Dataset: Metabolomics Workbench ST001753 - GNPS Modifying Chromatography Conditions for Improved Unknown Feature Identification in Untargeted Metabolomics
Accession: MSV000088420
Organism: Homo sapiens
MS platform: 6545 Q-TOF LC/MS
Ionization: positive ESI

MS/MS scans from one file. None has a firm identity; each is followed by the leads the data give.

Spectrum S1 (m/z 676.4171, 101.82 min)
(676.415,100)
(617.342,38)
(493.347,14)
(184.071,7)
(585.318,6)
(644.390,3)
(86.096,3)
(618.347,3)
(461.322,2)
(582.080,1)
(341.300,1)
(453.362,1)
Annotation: Precursor loses C3H9N to 617.342. Small ions: 86.096 C5H12N+. No confident formula. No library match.

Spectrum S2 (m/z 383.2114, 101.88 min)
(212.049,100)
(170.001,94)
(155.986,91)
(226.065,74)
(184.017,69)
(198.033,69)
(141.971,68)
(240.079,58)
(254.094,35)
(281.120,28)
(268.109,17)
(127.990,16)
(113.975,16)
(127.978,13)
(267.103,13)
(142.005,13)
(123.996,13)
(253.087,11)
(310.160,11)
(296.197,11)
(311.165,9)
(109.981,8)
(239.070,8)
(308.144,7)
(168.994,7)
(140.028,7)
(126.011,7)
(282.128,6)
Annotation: Candidate ion formulas, none certain: C18H31N4O3S+ (93% of fragment height). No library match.

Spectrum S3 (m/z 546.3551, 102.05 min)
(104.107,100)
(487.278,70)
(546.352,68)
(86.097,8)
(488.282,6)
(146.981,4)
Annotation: Likely formula C26H54NO7P ([M+Na]+, ion C26H54NNaO7P+). Estimated probability 0.97.
Peak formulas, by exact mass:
  m/z 86.097 C5H12N+
  m/z 104.107 C5H14NO+
  m/z 487.278 C23H45NaO7P+ (loss of C3H9N)
  m/z 546.352 precursor

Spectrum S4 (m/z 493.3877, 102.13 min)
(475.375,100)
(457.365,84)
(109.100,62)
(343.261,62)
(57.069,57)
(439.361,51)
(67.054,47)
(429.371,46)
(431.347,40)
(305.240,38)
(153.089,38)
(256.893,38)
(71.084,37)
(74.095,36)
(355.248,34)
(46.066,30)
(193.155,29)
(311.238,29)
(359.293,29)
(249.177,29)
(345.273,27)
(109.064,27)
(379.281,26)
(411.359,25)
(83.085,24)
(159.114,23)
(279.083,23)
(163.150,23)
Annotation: Precursor loses H2O to 475.375, 2 H2O to 457.365, CH2O2 + H2O to 429.371. Small ions: 83.085 C6H11+, 67.054 C5H7+, 57.069 C4H9+. No confident formula. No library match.

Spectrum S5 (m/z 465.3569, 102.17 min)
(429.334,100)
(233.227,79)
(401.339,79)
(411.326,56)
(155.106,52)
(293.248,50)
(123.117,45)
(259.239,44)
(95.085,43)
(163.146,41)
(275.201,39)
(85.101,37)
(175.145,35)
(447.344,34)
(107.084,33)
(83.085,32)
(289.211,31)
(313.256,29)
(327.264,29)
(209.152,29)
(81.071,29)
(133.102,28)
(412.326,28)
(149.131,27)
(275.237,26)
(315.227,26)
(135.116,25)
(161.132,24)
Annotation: Best ion formula, uncertain: C28H49O5+. Estimated probability 0.89.
Peak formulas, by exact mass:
  m/z 81.071 C6H9+
  m/z 83.085 C6H11+
  m/z 85.101 C6H13+
  m/z 95.085 C7H11+
  m/z 123.117 C9H15+
  m/z 133.102 C10H13+
  m/z 135.116 C10H15+
  m/z 149.131 C11H17+
  m/z 155.106 C9H15O2+
  m/z 161.132 C12H17+
  m/z 275.201 C18H27O2+ (loss of C10H22O3)
  m/z 275.237 C19H31O+ (loss of C9H18O4)
  m/z 293.248 C19H33O2+ (loss of C9H16O3)
  m/z 401.339 C27H45O2+ (loss of CH2O2 + H2O)
  m/z 411.326 C28H43O2+ (loss of 3 H2O)
  m/z 429.334 C28H45O3+ (loss of 2 H2O)
  m/z 447.344 C28H47O4+ (loss of H2O)

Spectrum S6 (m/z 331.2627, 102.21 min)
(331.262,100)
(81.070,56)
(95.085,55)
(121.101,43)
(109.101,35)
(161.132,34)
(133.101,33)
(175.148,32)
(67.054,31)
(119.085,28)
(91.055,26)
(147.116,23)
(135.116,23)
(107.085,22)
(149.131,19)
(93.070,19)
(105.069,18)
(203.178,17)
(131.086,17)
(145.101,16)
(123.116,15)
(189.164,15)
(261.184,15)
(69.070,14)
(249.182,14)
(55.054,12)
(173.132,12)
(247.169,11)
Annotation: A weak lead: FA 22:4;O, C22H36O3, [M+H-H2O]+. Estimated probability 0.83.
Peak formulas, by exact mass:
  m/z 55.054 C4H7+
  m/z 67.054 C5H7+
  m/z 69.070 C5H9+
  m/z 81.070 C6H9+
  m/z 91.055 C7H7+
  m/z 93.070 C7H9+
  m/z 95.085 C7H11+
  m/z 105.069 C8H9+
  m/z 107.085 C8H11+
  m/z 109.101 C8H13+
  m/z 119.085 C9H11+
  m/z 121.101 C9H13+
  m/z 131.086 C10H11+
  m/z 133.101 C10H13+ (loss of C12H22O2)
  m/z 135.116 C10H15+ (loss of C12H20O2)
  m/z 145.101 C11H13+ (loss of C11H22O2)
  m/z 147.116 C11H15+ (loss of C11H20O2)
  m/z 149.131 C11H17+ (loss of C11H18O2)
  m/z 161.132 C12H17+ (loss of C10H18O2)
  m/z 173.132 C13H17+ (loss of C9H18O2)
  m/z 175.148 C13H19+ (loss of C9H16O2)
  m/z 189.164 C14H21+ (loss of C8H14O2)
  m/z 203.178 C15H23+ (loss of C7H12O2)
  m/z 247.169 C16H23O2+ (loss of C6H12)
  m/z 261.184 C17H25O2+ (loss of C5H10)
  m/z 331.262 precursor

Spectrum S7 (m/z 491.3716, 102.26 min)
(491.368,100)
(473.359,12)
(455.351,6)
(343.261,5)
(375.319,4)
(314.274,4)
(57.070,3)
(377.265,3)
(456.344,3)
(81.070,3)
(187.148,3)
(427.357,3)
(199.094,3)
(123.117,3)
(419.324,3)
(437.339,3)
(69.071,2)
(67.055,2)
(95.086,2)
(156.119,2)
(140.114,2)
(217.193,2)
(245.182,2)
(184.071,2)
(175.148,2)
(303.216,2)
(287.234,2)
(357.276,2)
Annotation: Precursor loses H2O to 473.359, 3 H2O to 437.339. Small ions: 81.070 C6H9+, 57.070 C4H9+. No confident formula. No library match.

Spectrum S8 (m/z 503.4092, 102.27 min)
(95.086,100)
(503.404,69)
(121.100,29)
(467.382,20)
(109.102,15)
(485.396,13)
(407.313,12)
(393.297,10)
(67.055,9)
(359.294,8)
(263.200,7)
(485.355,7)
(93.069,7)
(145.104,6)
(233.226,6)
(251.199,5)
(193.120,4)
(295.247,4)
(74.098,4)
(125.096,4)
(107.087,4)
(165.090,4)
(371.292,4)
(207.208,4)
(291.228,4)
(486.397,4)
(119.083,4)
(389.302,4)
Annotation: Precursor loses H2O to 485.396. Candidate ion formulas, none certain: C32H55O4+ (49% of fragment height). Under C32H55O4+: assigned ions: 485.396 C32H53O3+, 359.294 C24H39O2+, 263.200 C17H27O2+, 251.199 C16H27O2+, 233.226 C17H29+, 125.096 C8H13O+, 109.102 C8H13+, 95.086 C7H11+, 93.069 C7H9+. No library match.

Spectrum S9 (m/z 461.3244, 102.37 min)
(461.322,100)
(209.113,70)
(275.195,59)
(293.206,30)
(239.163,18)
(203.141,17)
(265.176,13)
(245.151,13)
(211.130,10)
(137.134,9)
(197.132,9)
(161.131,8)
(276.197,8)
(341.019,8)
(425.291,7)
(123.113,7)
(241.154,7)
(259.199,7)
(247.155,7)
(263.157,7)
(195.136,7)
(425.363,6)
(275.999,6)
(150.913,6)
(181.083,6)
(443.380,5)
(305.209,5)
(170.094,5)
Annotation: No confident formula. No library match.

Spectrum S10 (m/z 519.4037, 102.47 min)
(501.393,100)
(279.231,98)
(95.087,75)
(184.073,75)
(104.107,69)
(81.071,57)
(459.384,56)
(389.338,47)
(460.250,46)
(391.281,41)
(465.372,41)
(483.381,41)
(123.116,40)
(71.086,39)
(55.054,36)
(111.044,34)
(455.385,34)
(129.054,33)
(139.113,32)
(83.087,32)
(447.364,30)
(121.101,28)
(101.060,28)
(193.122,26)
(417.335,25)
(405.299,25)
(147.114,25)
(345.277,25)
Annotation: Precursor loses H2O to 501.393, 2 H2O to 483.381, 3 H2O to 465.372, CH2O2 + H2O to 455.385. Small ions: 123.116 C9H15+, 121.101 C9H13+, 111.044 C6H7O2+, 104.107 C5H14NO+, 101.060 C5H9O2+, 71.086 C5H11+, 55.054 C4H7+. No confident formula. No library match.

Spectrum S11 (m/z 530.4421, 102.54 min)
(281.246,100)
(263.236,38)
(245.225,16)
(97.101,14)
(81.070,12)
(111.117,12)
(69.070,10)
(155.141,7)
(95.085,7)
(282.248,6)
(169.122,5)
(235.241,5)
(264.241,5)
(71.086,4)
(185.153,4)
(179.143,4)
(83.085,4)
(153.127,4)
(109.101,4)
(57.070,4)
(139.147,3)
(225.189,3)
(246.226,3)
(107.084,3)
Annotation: Best ion formula, uncertain: C30H60NO6+. Estimated probability 0.58.
Candidates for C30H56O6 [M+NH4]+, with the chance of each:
  9,10-di(hexanoyloxy)octadecanoic acid, CCCCCCCCC(OC(=O)CCCCC)C(CCCCCCCC(=O)O)OC(=O)CCCCC (14%)
  other (86%)
Peak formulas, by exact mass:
  m/z 69.070 C5H9+
  m/z 71.086 C5H11+
  m/z 81.070 C6H9+
  m/z 83.085 C6H11+
  m/z 95.085 C7H11+
  m/z 97.101 C7H13+
  m/z 109.101 C8H13+
  m/z 111.117 C8H15+
  m/z 153.127 C10H17O+
  m/z 169.122 C10H17O2+
  m/z 179.143 C12H19O+
  m/z 185.153 C11H21O2+
  m/z 235.241 C17H31+
  m/z 263.236 C18H31O+
  m/z 281.246 C18H33O2+

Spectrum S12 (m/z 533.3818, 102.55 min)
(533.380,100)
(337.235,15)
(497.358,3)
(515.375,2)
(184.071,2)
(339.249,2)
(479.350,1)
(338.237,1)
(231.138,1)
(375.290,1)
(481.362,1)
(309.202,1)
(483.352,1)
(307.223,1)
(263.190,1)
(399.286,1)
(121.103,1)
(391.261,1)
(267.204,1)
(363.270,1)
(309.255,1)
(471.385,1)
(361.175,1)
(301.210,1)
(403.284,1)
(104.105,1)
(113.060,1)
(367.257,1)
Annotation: Best ion formula, uncertain: C30H54NaO6+. Estimated probability 0.54.
Peak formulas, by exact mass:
  m/z 113.060 C6H9O2+
  m/z 231.138 C15H19O2+
  m/z 307.223 C17H32NaO3+
  m/z 309.202 C16H30NaO4+
  m/z 337.235 C18H34NaO4+ (loss of C12H20O2)
  m/z 339.249 C18H36NaO4+ (loss of C12H18O2)
  m/z 375.290 C24H39O3+ (loss of C6H15NaO3)
  m/z 399.286 C24H40NaO3+ (loss of C6H14O3)
  m/z 533.380 precursor

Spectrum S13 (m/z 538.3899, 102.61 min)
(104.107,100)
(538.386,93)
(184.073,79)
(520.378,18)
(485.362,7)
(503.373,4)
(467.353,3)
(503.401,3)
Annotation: Ion formula C27H57NO7P+; adduct and structure open. Estimated probability 1.00.
Peak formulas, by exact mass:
  m/z 104.107 C5H14NO+
  m/z 184.073 C5H15NO4P+
  m/z 520.378 C27H55NO6P+ (loss of H2O)
  m/z 538.386 precursor

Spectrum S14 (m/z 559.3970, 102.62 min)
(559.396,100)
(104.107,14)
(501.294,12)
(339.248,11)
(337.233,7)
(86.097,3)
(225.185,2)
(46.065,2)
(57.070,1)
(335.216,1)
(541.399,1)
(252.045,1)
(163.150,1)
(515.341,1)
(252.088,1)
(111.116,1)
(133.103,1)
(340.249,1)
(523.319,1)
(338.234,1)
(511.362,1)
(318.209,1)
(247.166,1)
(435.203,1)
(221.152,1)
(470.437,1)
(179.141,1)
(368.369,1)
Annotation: Small ions: 111.116 C8H15+, 104.107 C5H14NO+, 86.097 C5H12N+, 57.070 C4H9+, 46.065 C2H8N+. No confident formula. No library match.

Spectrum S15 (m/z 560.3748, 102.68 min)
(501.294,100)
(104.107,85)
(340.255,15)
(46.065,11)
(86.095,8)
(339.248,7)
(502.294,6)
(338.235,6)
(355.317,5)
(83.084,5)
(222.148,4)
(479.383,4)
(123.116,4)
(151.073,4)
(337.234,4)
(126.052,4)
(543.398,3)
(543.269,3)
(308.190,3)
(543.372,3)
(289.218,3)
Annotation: Small ions: 104.107 C5H14NO+, 46.065 C2H8N+. No confident formula. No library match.

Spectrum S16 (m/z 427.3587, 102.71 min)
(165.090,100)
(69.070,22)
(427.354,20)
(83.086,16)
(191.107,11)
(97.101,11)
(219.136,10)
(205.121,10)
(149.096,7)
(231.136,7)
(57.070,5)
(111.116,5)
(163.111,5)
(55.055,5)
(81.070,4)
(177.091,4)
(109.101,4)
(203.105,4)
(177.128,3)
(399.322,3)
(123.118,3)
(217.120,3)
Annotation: Likely formula C29H46O2 ([M+H]+, ion C29H47O2+). Likely class: Prenol lipids. Estimated probability 0.82.
Candidates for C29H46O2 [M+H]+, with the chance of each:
  CC(C)=CCCC(C)=CCCC(C)CCCC1(C)CCc2c(C)c(O)c(C)c(C)c2O1 (49%)
  other (51%)
Peak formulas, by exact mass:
  m/z 55.055 C4H7+
  m/z 57.070 C4H9+
  m/z 69.070 C5H9+
  m/z 81.070 C6H9+
  m/z 83.086 C6H11+
  m/z 97.101 C7H13+
  m/z 149.096 C10H13O+
  m/z 163.111 C11H15O+
  m/z 165.090 C10H13O2+
  m/z 191.107 C12H15O2+
  m/z 205.121 C13H17O2+
  m/z 427.354 precursor

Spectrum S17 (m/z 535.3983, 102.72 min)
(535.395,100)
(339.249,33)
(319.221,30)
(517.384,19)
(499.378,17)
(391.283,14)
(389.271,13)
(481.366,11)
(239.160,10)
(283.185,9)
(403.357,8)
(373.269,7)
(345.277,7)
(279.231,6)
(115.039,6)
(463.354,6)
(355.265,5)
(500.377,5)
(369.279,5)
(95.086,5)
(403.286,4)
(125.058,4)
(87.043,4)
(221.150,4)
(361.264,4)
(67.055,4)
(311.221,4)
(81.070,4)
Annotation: Precursor loses 3 H2O to 481.366. Small ions: 115.039 C5H7O3+, 95.086 C7H11+, 87.043 C4H7O2+, 81.070 C6H9+, 67.055 C5H7+. No confident formula. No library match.

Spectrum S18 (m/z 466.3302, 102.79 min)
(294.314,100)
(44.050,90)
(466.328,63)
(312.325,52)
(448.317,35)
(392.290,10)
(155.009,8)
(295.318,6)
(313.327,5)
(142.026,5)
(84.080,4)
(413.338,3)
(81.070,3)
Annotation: Probably LPE O-18:1, C23H48NO6P, as [M+H]+. Estimated probability 0.84.
Peak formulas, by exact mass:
  m/z 44.050 C2H6N+
  m/z 142.026 C2H9NO4P+
  m/z 155.009 C3H8O5P+
  m/z 294.314 C20H40N+ (loss of C3H9O6P)
  m/z 312.325 C20H42NO+ (loss of C3H7O5P)
  m/z 392.290 C20H43NO4P+ (loss of C3H6O2)
  m/z 448.317 C23H47NO5P+ (loss of H2O)
  m/z 466.328 precursor

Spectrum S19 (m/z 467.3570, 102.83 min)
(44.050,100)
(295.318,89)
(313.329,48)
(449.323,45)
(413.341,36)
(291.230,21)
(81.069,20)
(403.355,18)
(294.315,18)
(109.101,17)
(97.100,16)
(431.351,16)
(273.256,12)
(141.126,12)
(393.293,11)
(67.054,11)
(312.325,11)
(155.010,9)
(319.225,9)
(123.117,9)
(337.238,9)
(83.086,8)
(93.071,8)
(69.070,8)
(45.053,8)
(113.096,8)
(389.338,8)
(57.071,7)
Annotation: Small ions: 123.117 C9H15+, 109.101 C8H13+, 97.100 C7H13+, 83.086 C6H11+, 81.069 C6H9+, 69.070 C5H9+, 67.054 C5H7+, 44.050 C2H6N+. No confident formula. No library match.
